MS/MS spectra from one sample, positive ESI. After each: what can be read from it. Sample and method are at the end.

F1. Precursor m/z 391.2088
dominant (40-100%)	149.0235
intermediate (10-40%)	71.0858, 57.0704
minor (0-10%)	167.0341, 150.0268, 249.1850, 391.2086, 373.1986, 139.0369, 121.1014, 81.0700, 119.0857, 107.0857, 95.0855, 275.1614, 93.0699, 72.0891, 374.2012, 67.0545, 213.1639, 133.1015, 107.0493, 105.0699, 249.1599, 135.1172
Result: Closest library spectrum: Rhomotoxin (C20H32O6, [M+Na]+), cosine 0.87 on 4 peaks; too weak to name it. Candidate ion formulas, none certain: C20H32NaO6+ 0.20. Low-mass fragments fit 71.0858 C5H11+, 57.0704 C4H9+. Eluted at 223 s.

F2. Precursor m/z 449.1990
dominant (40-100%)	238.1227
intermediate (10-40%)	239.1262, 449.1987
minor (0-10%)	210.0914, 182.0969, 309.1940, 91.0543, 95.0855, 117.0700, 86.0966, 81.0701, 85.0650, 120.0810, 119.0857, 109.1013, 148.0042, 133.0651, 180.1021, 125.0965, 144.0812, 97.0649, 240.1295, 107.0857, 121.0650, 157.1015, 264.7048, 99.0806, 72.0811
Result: [M+H]+ of C27H29ClN2O2, probably NC(=O)C(CCN1CCC(O)(c2ccc(Cl)cc2)CC1)(c1ccccc1)c1ccccc1. Class: Benzene and substituted derivatives. Estimated probability 0.76. Eluted at 224 s.
Peaks:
  182.0969: C13H12N+
  210.0914: C14H12NO+ from *C(C(N)=O)(c1ccccc1)c1ccccc1
  238.1227: C16H16NO+ from *CCC(C(N)=O)(c1ccccc1)c1ccccc1
  449.1987: C27H30ClN2O2+ precursor
Candidates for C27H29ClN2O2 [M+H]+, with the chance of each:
  NC(=O)C(CCN1CCC(O)(c2ccc(Cl)cc2)CC1)(c1ccccc1)c1ccccc1 0.76
  something else 0.24

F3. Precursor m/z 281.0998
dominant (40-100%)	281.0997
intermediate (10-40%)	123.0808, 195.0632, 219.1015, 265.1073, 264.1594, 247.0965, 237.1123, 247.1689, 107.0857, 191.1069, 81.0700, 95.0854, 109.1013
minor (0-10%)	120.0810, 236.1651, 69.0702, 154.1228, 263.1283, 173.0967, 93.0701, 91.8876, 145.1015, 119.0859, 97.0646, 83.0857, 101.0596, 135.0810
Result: Low-mass fragments fit 135.0810 C9H11O+, 123.0808 C8H11O+, 120.0810 C8H10N+, 119.0859 C9H11+, 109.1013 C8H13+, 107.0857 C8H11+, 101.0596 C5H9O2+, 97.0646 C6H9O+, 95.0854 C7H11+, 93.0701 C7H9+, 83.0857 C6H11+, 81.0700 C6H9+, 69.0702 C5H9+. Eluted at 224 s.

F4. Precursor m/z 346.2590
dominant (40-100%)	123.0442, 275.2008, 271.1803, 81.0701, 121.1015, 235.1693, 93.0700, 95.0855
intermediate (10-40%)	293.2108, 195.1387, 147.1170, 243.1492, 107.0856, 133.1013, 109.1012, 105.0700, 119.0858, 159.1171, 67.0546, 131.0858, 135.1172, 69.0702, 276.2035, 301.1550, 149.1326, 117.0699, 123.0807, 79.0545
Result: Tentative composition C18H36NO5+. Estimated probability 0.52. Eluted at 225 s.
Peaks:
  67.0546: C5H7+
  69.0702: C5H9+
  79.0545: C6H7+
  81.0701: C6H9+
  93.0700: C7H9+
  95.0855: C7H11+
  105.0700: C8H9+
  107.0856: C8H11+
  109.1012: C8H13+
  117.0699: C9H9+
  119.0858: C9H11+
  121.1015: C9H13+
  123.0442: C7H7O2+
  123.0807: C8H11O+
  131.0858: C10H11+
  133.1013: C10H13+
  135.1172: C10H15+
  147.1170: C11H15+ loss of C7H21NO5
  149.1326: C11H17+ loss of C7H19NO5
  159.1171: C12H15+ loss of C6H21NO5
  235.1693: C15H23O2+ loss of C3H13NO3
  275.2008: C18H27O2+ loss of H9NO3
  293.2108: C18H29O3+ loss of 2 H2O + NH3

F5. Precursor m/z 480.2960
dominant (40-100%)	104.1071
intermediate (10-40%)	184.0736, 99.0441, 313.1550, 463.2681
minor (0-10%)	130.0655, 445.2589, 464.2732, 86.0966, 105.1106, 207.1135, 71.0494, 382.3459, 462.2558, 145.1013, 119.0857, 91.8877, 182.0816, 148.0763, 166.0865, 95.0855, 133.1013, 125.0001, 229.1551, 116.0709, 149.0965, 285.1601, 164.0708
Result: Composition C26H42NO7+; not identified further. This scan alone may not settle the call. Estimated probability 0.95. Eluted at 226 s.
Peaks:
  71.0494: C4H7O+
  99.0441: C5H7O2+
  145.1013: C11H13+
  184.0736: C9H12O4+•
  445.2589: C26H37O6+ loss of H2O + NH3

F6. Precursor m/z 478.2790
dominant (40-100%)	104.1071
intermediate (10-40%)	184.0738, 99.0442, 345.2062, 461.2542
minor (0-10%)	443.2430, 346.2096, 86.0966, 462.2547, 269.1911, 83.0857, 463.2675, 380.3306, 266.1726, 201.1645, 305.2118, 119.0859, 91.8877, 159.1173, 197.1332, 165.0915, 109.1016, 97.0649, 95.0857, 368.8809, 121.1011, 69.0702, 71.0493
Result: Candidate ion formulas, none certain: C26H40NO7+ 0.29. Low-mass fragments fit 104.1071 C5H14NO+, 99.0442 C5H7O2+, 86.0966 C5H12N+, 83.0857 C6H11+. Eluted at 228 s.

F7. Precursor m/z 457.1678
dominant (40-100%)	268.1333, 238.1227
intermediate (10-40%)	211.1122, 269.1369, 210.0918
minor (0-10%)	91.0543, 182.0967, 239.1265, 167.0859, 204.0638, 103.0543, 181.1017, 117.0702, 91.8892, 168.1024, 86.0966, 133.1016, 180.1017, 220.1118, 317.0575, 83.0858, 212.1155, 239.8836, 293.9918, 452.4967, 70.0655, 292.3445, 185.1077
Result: Low-mass fragments fit 168.1024 C9H14NO2+, 167.0859 C13H11+, 117.0702 C9H9+, 103.0543 C8H7+, 91.0543 C7H7+. Eluted at 228 s.

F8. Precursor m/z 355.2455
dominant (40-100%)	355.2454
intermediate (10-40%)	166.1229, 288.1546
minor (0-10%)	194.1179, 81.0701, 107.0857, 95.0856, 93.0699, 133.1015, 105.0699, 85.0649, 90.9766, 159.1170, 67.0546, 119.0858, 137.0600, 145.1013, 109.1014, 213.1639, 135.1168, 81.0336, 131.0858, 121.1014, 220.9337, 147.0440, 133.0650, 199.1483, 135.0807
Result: Likely formula C18H36O5 ([M+Na]+, ion C18H36NaO5+). Class: Fatty Acyls. Another ion of the same compound would help confirm this. Estimated probability 0.92. Eluted at 229 s.
Peaks:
  67.0546: C5H7+
  81.0336: C5H5O+
  81.0701: C6H9+
  85.0649: C5H9O+
  93.0699: C7H9+
  95.0856: C7H11+
  105.0699: C8H9+
  107.0857: C8H11+
  109.1014: C8H13+
  119.0858: C9H11+
  121.1014: C9H13+
  131.0858: C10H11+
  133.0650: C9H9O+
  133.1015: C10H13+
  135.0807: C9H11O+
  135.1168: C10H15+
  137.0600: C8H9O2+
  145.1013: C11H13+
  159.1170: C12H15+ loss of C6H21NaO5
  199.1483: C15H19+ loss of C3H17NaO5
  213.1639: C16H21+ loss of C2H15NaO5
  355.2454: C18H36NaO5+ precursor

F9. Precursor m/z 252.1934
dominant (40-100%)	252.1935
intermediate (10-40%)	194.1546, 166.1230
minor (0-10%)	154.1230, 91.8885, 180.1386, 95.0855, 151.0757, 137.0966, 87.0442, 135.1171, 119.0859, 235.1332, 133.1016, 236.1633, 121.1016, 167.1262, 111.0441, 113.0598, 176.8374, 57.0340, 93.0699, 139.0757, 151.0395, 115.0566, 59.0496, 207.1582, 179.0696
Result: Composition C13H27NNaO2+; not identified further. Another ion of the same compound would help confirm this. Eluted at 234 s.

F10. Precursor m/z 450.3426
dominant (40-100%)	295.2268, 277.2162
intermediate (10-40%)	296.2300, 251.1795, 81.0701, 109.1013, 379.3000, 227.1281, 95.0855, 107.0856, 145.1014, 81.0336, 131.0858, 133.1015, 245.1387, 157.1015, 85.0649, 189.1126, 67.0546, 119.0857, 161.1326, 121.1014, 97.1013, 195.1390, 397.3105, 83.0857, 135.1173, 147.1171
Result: Low-mass fragments fit 161.1326 C12H17+, 157.1015 C12H13+, 147.1171 C11H15+, 145.1014 C11H13+, 135.1173 C10H15+, 133.1015 C10H13+, 131.0858 C10H11+, 121.1014 C9H13+, 119.0857 C9H11+, 109.1013 C8H13+, 107.0856 C8H11+, 97.1013 C7H13+, 95.0855 C7H11+, 85.0649 C5H9O+, 83.0857 C6H11+, 81.0701 C6H9+, 81.0336 C5H5O+, 67.0546 C5H7+. Eluted at 240 s.

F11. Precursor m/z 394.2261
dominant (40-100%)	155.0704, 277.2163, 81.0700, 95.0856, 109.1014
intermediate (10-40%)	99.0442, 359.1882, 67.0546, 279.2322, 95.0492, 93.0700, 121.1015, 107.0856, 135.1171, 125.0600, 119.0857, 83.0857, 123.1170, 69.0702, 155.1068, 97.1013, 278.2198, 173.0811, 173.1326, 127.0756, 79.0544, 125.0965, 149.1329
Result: Likely formula C18H32O6S ([M+NH4]+, ion C18H36NO6S+). Estimated probability 0.87. Eluted at 240 s.
Peaks:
  67.0546: C5H7+
  69.0702: C5H9+
  79.0544: C6H7+
  81.0700: C6H9+
  83.0857: C6H11+
  93.0700: C7H9+
  95.0492: C6H7O+
  95.0856: C7H11+
  97.1013: C7H13+
  99.0442: C5H7O2+
  107.0856: C8H11+
  109.1014: C8H13+
  119.0857: C9H11+
  121.1015: C9H13+
  123.1170: C9H15+
  125.0600: C7H9O2+
  125.0965: C8H13O+
  127.0756: C7H11O2+
  135.1171: C10H15+
  149.1329: C11H17+
  155.0704: C8H11O3+
  155.1068: C9H15O2+
  173.0811: C8H13O4+
  173.1326: C13H17+
  359.1882: C18H31O5S+ loss of H2O + NH3

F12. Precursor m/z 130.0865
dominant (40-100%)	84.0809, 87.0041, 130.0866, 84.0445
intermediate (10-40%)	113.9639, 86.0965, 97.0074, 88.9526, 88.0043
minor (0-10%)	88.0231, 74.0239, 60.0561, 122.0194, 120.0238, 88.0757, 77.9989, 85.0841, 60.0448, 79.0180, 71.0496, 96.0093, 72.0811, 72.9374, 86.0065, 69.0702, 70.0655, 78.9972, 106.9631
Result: Likely formula C6H11NO2 ([M+H]+, ion C6H12NO2+). Estimated probability 0.74. Eluted at 243 s.
Peaks:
  60.0448: C2H6NO+ loss of C4H6O
  71.0496: C4H7O+ loss of C2H5NO
  72.0811: C4H10N+ loss of C2H2O2
  74.0239: C2H4NO2+ loss of C4H8
  84.0445: C4H6NO+ loss of C2H6O
  84.0809: C5H10N+ loss of CH2O2
  86.0965: C5H12N+ loss of CO2
  88.0757: C4H10NO+ loss of C2H2O
  130.0866: C6H12NO2+ precursor
Candidates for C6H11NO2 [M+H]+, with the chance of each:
  Pipecolic acid, O=C(O)C1CCCCN1 0.06
  2-imino-3-methylpentanoic acid, CCC(C)C(=N)C(=O)O 0.05
  2-iminohexanoic acid, CCCCC(=N)C(=O)O 0.05
  something else 0.84

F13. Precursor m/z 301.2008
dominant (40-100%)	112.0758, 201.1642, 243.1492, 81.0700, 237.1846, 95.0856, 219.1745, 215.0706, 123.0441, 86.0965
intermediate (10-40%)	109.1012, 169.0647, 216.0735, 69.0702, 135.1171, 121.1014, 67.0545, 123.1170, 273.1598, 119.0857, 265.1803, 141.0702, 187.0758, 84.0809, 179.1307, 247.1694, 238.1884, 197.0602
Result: Mass differences fit 2 H2O to 265.1803, 3 H2O to 247.1694, CH2O2 + H2O to 237.1846. Low-mass fragments fit 135.1171 C10H15+, 123.1170 C9H15+, 121.1014 C9H13+, 112.0758 C6H10NO+, 109.1012 C8H13+, 95.0856 C7H11+, 86.0965 C5H12N+, 84.0809 C5H10N+, 81.0700 C6H9+, 69.0702 C5H9+, 67.0545 C5H7+. Eluted at 243 s.

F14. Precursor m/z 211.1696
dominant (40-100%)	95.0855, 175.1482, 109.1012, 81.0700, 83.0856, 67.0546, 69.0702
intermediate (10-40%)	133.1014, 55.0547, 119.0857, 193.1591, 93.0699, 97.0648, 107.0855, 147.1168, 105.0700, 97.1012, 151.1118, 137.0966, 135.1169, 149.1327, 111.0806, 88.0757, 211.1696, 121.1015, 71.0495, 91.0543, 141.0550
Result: Likely the lipid FA 13:1;O (C13H24O3, [M+H-H2O]+). Estimated probability 0.73. Eluted at 244 s.
Peaks:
  55.0547: C4H7+ loss of C9H16O2
  67.0546: C5H7+ loss of C8H16O2
  69.0702: C5H9+ loss of C8H14O2
  71.0495: C4H7O+ loss of C9H16O
  81.0700: C6H9+ loss of C7H14O2
  83.0856: C6H11+ loss of C7H12O2
  91.0543: C7H7+ loss of C6H16O2
  93.0699: C7H9+ loss of C6H14O2
  95.0855: C7H11+ loss of C6H12O2
  97.0648: C6H9O+ loss of C7H14O
  97.1012: C7H13+ loss of C6H10O2
  105.0700: C8H9+ loss of C5H14O2
  107.0855: C8H11+ loss of C5H12O2
  109.1012: C8H13+ loss of C5H10O2
  111.0806: C7H11O+ loss of C6H12O
  121.1015: C9H13+ loss of C4H10O2
  133.1014: C10H13+ loss of C3H10O2
  135.1169: C10H15+ loss of C3H8O2
  137.0966: C9H13O+ loss of C4H10O
  147.1168: C11H15+ loss of C2H8O2
  149.1327: C11H17+ loss of C2H6O2
  151.1118: C10H15O+ loss of C3H8O
  175.1482: C13H19+ loss of 2 H2O
  193.1591: C13H21O+ loss of H2O
  211.1696: C13H23O2+ precursor

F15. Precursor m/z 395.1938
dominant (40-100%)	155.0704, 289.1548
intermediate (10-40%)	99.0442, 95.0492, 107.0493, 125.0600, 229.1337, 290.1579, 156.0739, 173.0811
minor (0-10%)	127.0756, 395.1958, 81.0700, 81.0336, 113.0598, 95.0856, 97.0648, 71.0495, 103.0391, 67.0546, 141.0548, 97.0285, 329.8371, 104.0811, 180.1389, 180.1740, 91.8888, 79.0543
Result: Likely formula C23H26N2O4 ([M+H]+, ion C23H27N2O4+). Estimated probability 0.71. Eluted at 247 s.
Peaks:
  67.0546: C5H7+
  71.0495: C4H7O+
  81.0336: C5H5O+
  81.0700: C6H9+
  95.0492: C6H7O+
  95.0856: C7H11+
  97.0285: C5H5O2+
  97.0648: C6H9O+
  99.0442: C5H7O2+
  103.0391: C4H7O3+
  107.0493: C7H7O+
  113.0598: C6H9O2+
  125.0600: C7H9O2+
  127.0756: C7H11O2+
  141.0548: C7H9O3+
  155.0704: C8H11O3+
  173.0811: C8H13O4+
  180.1389: C11H18NO+
  229.1337: C14H17N2O+ loss of C9H10O3
  289.1548: C16H21N2O3+ loss of C7H6O
  395.1958: C23H27N2O4+ precursor

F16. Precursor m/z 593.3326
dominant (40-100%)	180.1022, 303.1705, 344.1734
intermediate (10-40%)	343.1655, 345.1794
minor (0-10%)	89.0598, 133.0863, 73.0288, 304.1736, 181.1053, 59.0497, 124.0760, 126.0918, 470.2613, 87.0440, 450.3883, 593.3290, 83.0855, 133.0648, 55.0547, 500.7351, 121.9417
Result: Tentatively Urobilinogen, CCC1=C(C)C(Cc2[nH]c(Cc3[nH]c(CC4NC(=O)C(C)=C4CC)c(C)c3CCC(=O)O)c(CCC(=O)O)c2C)NC1=O (C33H44N4O6, [M+H]+). Class: Tetrapyrroles and derivatives. Estimated probability 0.62. Eluted at 248 s.
Peaks:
  59.0497: C3H7O+
  73.0288: C3H5O2+
  124.0760: C7H10NO+
  126.0918: C7H12NO+
  180.1022: C10H14NO2+
  303.1705: C17H23N2O3+
  343.1655: C19H23N2O4+
  344.1734: C19H24N2O4+•
  593.3290: C33H45N4O6+ precursor
Candidates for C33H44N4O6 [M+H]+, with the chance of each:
  Urobilinogen, CCC1=C(C)C(Cc2[nH]c(Cc3[nH]c(CC4NC(=O)C(C)=C4CC)c(C)c3CCC(=O)O)c(CCC(=O)O)c2C)NC1=O 0.62
  CCC1=C(C)C(Cc2[nH]c(Cc3[nH]c(CC4NC(=O)C(CC)=C4C)c(C)c3CCC(=O)O)c(CCC(=O)O)c2C)NC1=O 0.06
  something else 0.32

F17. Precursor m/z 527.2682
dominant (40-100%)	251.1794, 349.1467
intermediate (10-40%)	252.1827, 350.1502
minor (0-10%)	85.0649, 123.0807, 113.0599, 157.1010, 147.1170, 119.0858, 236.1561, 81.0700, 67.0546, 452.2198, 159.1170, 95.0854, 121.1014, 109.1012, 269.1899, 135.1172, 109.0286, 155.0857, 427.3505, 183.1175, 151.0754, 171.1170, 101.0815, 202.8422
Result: Low-mass fragments fit 157.1010 C12H13+, 147.1170 C11H15+, 123.0807 C8H11O+, 119.0858 C9H11+, 113.0599 C6H9O2+, 85.0649 C5H9O+. Eluted at 252 s.

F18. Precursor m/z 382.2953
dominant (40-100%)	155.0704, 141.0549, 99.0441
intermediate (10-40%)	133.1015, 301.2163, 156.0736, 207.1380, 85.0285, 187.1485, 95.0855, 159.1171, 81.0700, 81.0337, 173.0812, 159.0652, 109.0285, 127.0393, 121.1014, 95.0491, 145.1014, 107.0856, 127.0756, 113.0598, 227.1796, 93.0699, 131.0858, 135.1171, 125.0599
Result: Tentative composition C22H40NO4+. Estimated probability 0.84. Eluted at 256 s.
Peaks:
  81.0337: C5H5O+
  81.0700: C6H9+
  85.0285: C4H5O2+
  93.0699: C7H9+
  95.0491: C6H7O+
  95.0855: C7H11+
  99.0441: C5H7O2+
  107.0856: C8H11+
  109.0285: C6H5O2+
  113.0598: C6H9O2+
  121.1014: C9H13+
  125.0599: C7H9O2+
  127.0393: C6H7O3+
  127.0756: C7H11O2+
  131.0858: C10H11+
  133.1015: C10H13+
  135.1171: C10H15+
  141.0549: C7H9O3+
  145.1014: C11H13+
  155.0704: C8H11O3+
  159.0652: C7H11O4+
  159.1171: C12H15+
  173.0812: C8H13O4+
  187.1485: C14H19+ loss of C8H21NO4
  207.1380: C13H19O2+ loss of C9H21NO2
  301.2163: C20H29O2+ loss of C2H11NO2
Candidates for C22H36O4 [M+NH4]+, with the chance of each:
  Ciprostene (calcium salt), CCCCCC(O)C=CC1C(O)CC2(C)CC(=CCCCC(=O)O)CC12 0.07
  CC(=O)OCC1(C)C(O)CCC2(C)C1CC(O)C13CC(C)C(CCC21)C3 0.04
  something else 0.89

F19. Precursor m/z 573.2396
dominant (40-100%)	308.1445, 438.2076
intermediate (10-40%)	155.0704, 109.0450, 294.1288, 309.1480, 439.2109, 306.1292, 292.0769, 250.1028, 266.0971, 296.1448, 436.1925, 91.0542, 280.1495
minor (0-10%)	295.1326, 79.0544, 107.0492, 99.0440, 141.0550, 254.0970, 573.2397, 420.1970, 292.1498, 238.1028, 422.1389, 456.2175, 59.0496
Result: Likely formula C33H33FN2O6 ([M+H]+, ion C33H34FN2O6+). Estimated probability 0.75. Eluted at 257 s.
Peaks:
  59.0496: C3H7O+
  79.0544: C6H7+
  91.0542: C7H7+
  99.0440: C5H7O2+
  107.0492: C7H7O+
  109.0450: C7H6F+
  155.0704: C8H11O3+
  238.1028: C16H13FN+
  250.1028: C17H13FN+
  280.1495: C19H19FN+
  292.1498: C20H19FN+
  296.1448: C19H19FNO+
  306.1292: C20H17FNO+
  422.1389: C27H20NO4+ loss of C6H14FNO2
  573.2397: C33H34FN2O6+ precursor

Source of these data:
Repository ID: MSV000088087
